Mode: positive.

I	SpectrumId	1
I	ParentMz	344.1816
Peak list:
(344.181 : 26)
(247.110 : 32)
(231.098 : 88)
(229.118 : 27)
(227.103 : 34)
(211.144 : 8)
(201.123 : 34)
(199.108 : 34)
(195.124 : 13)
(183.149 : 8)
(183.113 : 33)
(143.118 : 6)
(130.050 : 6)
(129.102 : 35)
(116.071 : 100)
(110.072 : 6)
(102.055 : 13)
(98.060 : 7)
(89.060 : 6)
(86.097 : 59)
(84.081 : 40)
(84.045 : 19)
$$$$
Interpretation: C15H26N3O6+; most likely C15H25N3O6 as [M+H]+. No structure assigned. Confidence 0.84. tR 2.1 min.
Ranked candidates for C15H25N3O6 [M+H]+: Leu-Asp-Pro, CC(C)CC(N)C(=O)NC(CC(=O)O)C(=O)N1CCCC1C(=O)O (15%) | Ile-Asp-Pro, CCC(C)C(N)C(=O)NC(CC(=O)O)C(=O)N1CCCC1C(=O)O (11%) | Asp-Ile-Pro, CCC(C)C(NC(=O)C(N)CC(=O)O)C(=O)N1CCCC1C(=O)O (8%) | Asp-Leu-Pro, CC(C)CC(NC(=O)C(N)CC(=O)O)C(=O)N1CCCC1C(=O)O (7%) | Glu-Val-Pro, CC(C)C(NC(=O)C(N)CCC(=O)O)C(=O)N1CCCC1C(=O)O (5%) | not listed (54%)
Fragment ions: 84.045 = C4H6NO+ | 84.081 = C5H10N+ | 86.097 = C5H12N+ | 89.060 = C4H9O2+ | 98.060 = C5H8NO+ | 102.055 = C4H8NO2+ | 110.072 = C5H8N3+ | 116.071 = C5H10NO2+ | 129.102 = C6H13N2O+ | 130.050 = C5H8NO3+ | 143.118 = C7H15N2O+ | 183.113 = C9H15N2O2+ | 183.149 = C10H19N2O+ | 195.124 = C8H19O5+ | 199.108 = C9H15N2O3+ | 201.123 = C9H17N2O3+ | 211.144 = C11H19N2O2+ | 227.103 = C10H15N2O4+ | 229.118 = C10H17N2O4+ | 231.098 = C9H15N2O5+ | 344.181 = C15H26N3O6+ (precursor)

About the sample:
Species named by the depositors: Lingulodinium
Mass spectrometer: Q Exactive
Sample: material: seawater dissolved organic matter (PPL extracted); method: positive mode; setting: coastal pier, red tide bloom
Data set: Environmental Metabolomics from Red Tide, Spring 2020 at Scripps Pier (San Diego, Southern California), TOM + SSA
Keywords: DOM, TOM, Environmental Metabolomics, Sea Spray Aerosols, Red Tide, Dinoflagelate
Accession: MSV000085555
